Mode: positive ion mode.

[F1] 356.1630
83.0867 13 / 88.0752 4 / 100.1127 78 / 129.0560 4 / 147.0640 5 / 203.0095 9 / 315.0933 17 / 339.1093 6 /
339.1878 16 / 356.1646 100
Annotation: Fragments with one fitting formula: 100.1127 C6H14N+, 83.0867 C6H11+. Retention time: 27 s.

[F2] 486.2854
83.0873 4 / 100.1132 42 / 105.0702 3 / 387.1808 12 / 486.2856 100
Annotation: Candidate ion formulas, none certain: C28H40NO6+ (score 0.50, explains 78%). Assuming C28H40NO6+: main product ions: 387.1808 C22H27O6+, 105.0702 C8H9+, 100.1132 C6H14N+. Retention time: 29 s.

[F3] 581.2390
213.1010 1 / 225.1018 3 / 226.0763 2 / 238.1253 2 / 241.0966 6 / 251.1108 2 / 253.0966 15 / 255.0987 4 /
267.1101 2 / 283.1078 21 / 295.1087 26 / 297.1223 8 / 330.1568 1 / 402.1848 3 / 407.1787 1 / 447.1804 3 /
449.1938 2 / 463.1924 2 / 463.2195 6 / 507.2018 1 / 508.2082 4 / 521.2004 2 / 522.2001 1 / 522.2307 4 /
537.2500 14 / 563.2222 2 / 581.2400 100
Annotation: Likely formula C33H32N4O6 ([M+H]+, ion C33H33N4O6+). Confidence 0.71. Retention time: 29 s.
Annotated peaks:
- 581.2400 C33H33N4O6+ precursor
- 537.2500 C32H33N4O4+ loss of CO2
- 522.2001 C31H28N3O5+ loss of C2H5NO
- 508.2082 C30H28N4O4+•
- 507.2018 C30H27N4O4+ loss of C3H6O2
- 449.1938 C27H29O6+ loss of C6H4N4
- 297.1223 C17H17N2O3+
- 295.1087 C17H15N2O3+
- 283.1078 C16H15N2O3+
- 267.1101 C11H15N4O4+
- 253.0966 C15H13N2O2+
- 241.0966 C14H13N2O2+
- 225.1018 C14H13N2O+
Structure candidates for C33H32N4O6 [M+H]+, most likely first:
- C#CC1=C(C)C(=O)NC1=Cc1[nH]c(C=C2N=C(C=C3NC(=O)C(C=C)=C3C)C(C)=C2CCC(=O)O)c(CCC(=O)O)c1C (in silico), p=0.07
- C=CC1=C(C)C(=Cc2[nH]c(C=C3NC(=O)C(C=CC(=O)O)=C3C)c(C)c2C=C)N=C1C=C1NC(=O)C(CCC(=O)O)=C1C (in silico), p=0.03
- none of these, p=0.90

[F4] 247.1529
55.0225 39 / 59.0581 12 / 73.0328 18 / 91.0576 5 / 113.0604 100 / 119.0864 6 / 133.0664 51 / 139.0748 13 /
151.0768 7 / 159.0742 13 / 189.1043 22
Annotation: Composition C12H23O5+; not identified further. This scan alone may not settle the call. Retention time: 29 s.

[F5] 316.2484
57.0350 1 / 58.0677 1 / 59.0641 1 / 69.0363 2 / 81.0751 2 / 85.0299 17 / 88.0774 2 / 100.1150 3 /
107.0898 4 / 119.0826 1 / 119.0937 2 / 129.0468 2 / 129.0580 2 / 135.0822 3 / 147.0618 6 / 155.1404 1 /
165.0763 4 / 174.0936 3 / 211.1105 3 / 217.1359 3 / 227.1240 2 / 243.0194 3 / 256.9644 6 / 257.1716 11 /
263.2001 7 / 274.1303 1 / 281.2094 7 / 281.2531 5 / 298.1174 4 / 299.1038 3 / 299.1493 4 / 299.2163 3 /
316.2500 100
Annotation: Composition C17H34NO4+; not identified further. Retention time: 30 s.

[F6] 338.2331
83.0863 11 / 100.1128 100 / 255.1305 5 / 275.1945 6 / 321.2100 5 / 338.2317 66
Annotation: Fragments with one fitting formula: 100.1128 C6H14N+, 83.0863 C6H11+. Candidate ion formulas, none certain: C19H32NO4+ (score 0.83, explains 62%). Retention time: 30 s.

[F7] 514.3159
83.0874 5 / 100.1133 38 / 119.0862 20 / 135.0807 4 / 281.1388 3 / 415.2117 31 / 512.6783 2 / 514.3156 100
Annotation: Fragments with one fitting formula: 119.0862 C9H11+, 100.1133 C6H14N+. Candidate ion formulas, none certain: C30H44NO6+ (score 0.47, explains 83%). Retention time: 32 s.

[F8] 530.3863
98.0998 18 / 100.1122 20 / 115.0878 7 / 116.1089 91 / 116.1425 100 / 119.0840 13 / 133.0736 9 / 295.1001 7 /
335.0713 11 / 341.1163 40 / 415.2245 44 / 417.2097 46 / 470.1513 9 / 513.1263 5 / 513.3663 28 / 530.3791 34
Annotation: Fragments with one fitting formula: 116.1425 C7H18N+, 115.0878 C5H11N2O+, 100.1122 C6H14N+. Retention time: 33 s.

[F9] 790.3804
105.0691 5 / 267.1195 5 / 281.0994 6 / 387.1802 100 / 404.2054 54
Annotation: Ion formula probably C44H56NO12+. This ion alone may not settle the call. Confidence 0.63. Retention time: 33 s.
Annotated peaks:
- 404.2054 C22H30NO6+
- 387.1802 C22H27O6+
- 105.0691 C8H9+

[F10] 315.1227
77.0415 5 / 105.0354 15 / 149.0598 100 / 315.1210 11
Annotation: [M+H]+ of C18H18O5, probably Diethylene glycol dibenzoate, O=C(OCCOCCOC(=O)c1ccccc1)c1ccccc1. Confidence 0.89. Retention time: 35 s.
Annotated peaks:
- 315.1210 C18H19O5+ precursor
- 149.0598 C9H9O2+ (piece *CCOC(=O)c1ccccc1)
Structure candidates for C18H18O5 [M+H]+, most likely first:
- Diethylene glycol dibenzoate, O=C(OCCOCCOC(=O)c1ccccc1)c1ccccc1, p=0.89
- none of these, p=0.11

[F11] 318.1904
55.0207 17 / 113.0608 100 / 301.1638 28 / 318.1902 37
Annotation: Mass differences fit NH3 to 301.1638. Candidate ion formulas, none certain: C15H28NO6+ (score 0.89, explains 66%). Assuming C15H28NO6+: assigned ions: 301.1638 C15H25O6+, 113.0608 C6H9O2+. Retention time: 35 s.

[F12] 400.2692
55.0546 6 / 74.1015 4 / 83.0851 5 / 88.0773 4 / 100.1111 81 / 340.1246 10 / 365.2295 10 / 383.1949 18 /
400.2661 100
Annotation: Fragments with one fitting formula: 100.1111 C6H14N+, 83.0851 C6H11+, 55.0546 C4H7+. Retention time: 35 s.

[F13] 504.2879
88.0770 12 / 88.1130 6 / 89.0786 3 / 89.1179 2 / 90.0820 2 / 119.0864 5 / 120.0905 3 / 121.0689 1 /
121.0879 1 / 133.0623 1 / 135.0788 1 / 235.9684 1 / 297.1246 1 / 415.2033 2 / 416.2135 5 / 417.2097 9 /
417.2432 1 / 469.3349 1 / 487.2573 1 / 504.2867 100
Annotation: Fragments with one fitting formula: 119.0864 C9H11+, 88.1130 C5H14N+, 88.0770 C4H10NO+. Retention time: 35 s.

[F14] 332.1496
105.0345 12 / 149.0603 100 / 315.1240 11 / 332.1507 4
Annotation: [M+NH4]+ of C18H18O5, probably Diethylene glycol dibenzoate, O=C(OCCOCCOC(=O)c1ccccc1)c1ccccc1. Confidence 0.87. Retention time: 37 s.
Annotated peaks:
- 332.1507 C18H22NO5+ precursor
- 315.1240 C18H19O5+ loss of NH3
- 149.0603 C9H9O2+ (piece *CCOC(=O)c1ccccc1)
- 105.0345 C7H5O+ benzoyl
Structure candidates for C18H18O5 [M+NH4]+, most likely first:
- Diethylene glycol dibenzoate, O=C(OCCOCCOC(=O)c1ccccc1)c1ccccc1, p=0.87
- none of these, p=0.13

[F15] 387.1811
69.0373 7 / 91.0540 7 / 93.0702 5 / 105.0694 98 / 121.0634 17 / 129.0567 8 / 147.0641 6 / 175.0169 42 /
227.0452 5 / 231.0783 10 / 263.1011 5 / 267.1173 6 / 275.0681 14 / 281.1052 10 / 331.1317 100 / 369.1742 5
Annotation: Fragments with one fitting formula: 93.0702 C7H9+, 91.0540 C7H7+. Candidate ion formulas, none certain: C20H24FN4O3+ (score 0.11, explains 88%). Retention time: 38 s.

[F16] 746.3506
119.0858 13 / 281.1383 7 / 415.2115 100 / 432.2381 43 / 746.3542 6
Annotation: Fragments with one fitting formula: 119.0858 C9H11+. Candidate ion formulas, none certain: C35H57NO14P+ (score 0.15, explains 100%). Retention time: 39 s.

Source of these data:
Species: Homo sapiens
Study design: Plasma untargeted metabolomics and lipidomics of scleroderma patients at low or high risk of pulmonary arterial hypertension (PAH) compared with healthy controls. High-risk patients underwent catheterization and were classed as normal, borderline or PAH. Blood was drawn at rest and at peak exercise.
Sample: clinical group: scleroderma with PAH; treatment: rest; material: plasma; method: reversed-phase LC-MS, positive mode, QTOF
Study: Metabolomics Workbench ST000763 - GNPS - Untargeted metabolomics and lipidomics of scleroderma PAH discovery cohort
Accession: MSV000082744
